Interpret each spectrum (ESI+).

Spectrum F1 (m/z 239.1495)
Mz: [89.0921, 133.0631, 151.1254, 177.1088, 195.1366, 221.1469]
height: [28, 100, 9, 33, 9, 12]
The ion is C10H23O6+. A better scan would help confirm this. Much of the strong signal is not assigned to this ion. tR 2.4 min.

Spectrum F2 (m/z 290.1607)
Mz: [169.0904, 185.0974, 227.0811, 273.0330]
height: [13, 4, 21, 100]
The ion is C13H24NO6+. A better scan would help confirm this. Much of the strong signal is not assigned to this ion. tR 2.0 min.

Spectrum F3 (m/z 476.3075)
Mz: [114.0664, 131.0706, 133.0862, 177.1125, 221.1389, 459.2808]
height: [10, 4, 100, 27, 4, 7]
Likely decaethylene glycol, OCCOCCOCCOCCOCCOCCOCCOCCOCCOCCO (C20H42O11, [M+NH4]+). Likely class: Organooxygen compounds. tR 2.3 min.
Structure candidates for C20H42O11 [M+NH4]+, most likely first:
- 86% decaethylene glycol, OCCOCCOCCOCCOCCOCCOCCOCCOCCOCCO
- 14% none of these
Annotated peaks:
- 459.2808 C20H43O11+ loss of NH3
- 177.1125 C8H17O4+ (piece *CCOCCOCCOCCO)
- 133.0862 C6H13O3+ (piece *CCOCCOCCO)

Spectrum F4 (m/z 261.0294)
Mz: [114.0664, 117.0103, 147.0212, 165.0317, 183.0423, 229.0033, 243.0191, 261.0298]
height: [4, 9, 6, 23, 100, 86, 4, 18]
Likely metal adduct ion. tR 2.3 min.

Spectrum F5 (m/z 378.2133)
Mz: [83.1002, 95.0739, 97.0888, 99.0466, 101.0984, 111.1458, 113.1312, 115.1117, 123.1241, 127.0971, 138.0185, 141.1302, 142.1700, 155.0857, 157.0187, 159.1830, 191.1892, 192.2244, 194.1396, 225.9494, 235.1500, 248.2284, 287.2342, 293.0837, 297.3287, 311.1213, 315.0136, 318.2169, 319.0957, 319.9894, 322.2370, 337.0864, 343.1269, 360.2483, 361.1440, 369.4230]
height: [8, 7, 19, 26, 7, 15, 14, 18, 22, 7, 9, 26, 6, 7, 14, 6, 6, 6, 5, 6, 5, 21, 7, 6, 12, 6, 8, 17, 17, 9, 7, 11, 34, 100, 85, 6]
Tentative composition C17H32NO8+. A better scan would help confirm this. Much of the strong signal is not assigned to this ion. tR 1.6 min.

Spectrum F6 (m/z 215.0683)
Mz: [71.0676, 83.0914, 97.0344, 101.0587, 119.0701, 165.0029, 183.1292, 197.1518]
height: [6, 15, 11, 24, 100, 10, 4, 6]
By mass alone: 119.0701 C5H11O3+. Tentative formulas, best first: C6H16O6P+, score 0.23. tR 2.3 min.

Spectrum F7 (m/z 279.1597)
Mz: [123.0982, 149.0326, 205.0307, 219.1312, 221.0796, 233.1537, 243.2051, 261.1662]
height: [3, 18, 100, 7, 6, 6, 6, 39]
The ion is C16H23O4+. A better scan would help confirm this. Much of the strong signal is not assigned to this ion. tR 1.9 min.

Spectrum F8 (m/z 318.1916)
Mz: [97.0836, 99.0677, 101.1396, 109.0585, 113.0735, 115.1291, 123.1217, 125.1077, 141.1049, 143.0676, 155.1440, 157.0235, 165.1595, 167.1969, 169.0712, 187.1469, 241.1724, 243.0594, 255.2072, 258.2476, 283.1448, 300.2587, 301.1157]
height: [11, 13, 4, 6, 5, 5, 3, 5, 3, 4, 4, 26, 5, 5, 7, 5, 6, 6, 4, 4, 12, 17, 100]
The ion is C15H28NO6+. A better scan would help confirm this. Much of the strong signal is not assigned to this ion. tR 1.6 min.

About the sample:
Mass spectrometer: LTQ Velos ETD
Preparation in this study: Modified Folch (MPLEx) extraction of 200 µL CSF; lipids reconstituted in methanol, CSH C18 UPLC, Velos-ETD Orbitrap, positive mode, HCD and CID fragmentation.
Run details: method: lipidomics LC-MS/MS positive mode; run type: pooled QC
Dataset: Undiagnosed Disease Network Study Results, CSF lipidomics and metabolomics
